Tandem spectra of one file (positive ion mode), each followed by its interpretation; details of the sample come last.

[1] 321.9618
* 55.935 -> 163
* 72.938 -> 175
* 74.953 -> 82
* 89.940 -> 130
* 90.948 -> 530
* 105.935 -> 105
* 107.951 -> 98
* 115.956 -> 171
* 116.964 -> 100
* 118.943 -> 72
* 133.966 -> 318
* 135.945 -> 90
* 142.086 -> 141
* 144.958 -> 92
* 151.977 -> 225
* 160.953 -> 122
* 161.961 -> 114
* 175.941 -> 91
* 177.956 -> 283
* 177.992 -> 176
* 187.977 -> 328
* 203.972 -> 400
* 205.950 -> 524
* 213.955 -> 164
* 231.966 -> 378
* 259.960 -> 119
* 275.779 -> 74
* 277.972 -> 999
Likely inorganic or metal-containing ion. Estimated probability 0.80.

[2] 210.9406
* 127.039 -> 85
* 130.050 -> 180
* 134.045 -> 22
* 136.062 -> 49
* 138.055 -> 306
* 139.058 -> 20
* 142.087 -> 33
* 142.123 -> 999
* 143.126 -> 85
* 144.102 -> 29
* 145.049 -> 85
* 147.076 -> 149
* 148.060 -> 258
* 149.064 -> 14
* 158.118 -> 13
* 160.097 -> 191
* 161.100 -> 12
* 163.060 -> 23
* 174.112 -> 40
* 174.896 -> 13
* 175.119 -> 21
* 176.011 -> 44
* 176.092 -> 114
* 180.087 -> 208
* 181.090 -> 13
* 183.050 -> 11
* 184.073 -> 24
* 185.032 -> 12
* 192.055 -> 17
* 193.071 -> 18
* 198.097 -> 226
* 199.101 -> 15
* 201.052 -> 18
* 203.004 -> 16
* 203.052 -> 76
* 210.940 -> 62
No formula scored well. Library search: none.

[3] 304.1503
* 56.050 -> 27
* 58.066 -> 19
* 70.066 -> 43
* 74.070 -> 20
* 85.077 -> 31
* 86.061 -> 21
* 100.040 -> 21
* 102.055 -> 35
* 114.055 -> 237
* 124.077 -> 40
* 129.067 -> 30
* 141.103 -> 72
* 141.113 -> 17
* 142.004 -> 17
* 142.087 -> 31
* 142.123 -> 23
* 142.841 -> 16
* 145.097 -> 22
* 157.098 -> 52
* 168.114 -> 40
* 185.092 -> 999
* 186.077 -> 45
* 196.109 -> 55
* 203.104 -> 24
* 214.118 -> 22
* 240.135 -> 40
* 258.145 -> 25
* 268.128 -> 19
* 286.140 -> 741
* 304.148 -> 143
[M+H]+ of C12H21N3O6, probably Nicotianamine, NC(CCNC(CCN1CCC1C(=O)O)C(=O)O)C(=O)O. Estimated probability 0.76.
Annotated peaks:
m/z 70.066 C4H8N+
m/z 114.055 C5H8NO2+ (*CN1CCC1C(=O)O)
m/z 124.077 C7H10NO+
m/z 141.103 C7H13N2O+
m/z 157.098 C7H13N2O2+
m/z 168.114 C8H14N3O+
m/z 185.092 C8H13N2O3+
m/z 186.077 C8H12NO4+ (*C(CCN1CCC1C(=O)O)C(=O)O)
m/z 196.109 C9H14N3O2+
m/z 240.135 C11H18N3O3+ (loss of CH2O2 + H2O)
m/z 286.140 C12H20N3O5+ (loss of H2O)
m/z 304.148 C12H22N3O6+ precursor
Ranked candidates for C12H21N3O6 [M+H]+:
76% Nicotianamine, NC(CCNC(CCN1CCC1C(=O)O)C(=O)O)C(=O)O
24% none of these
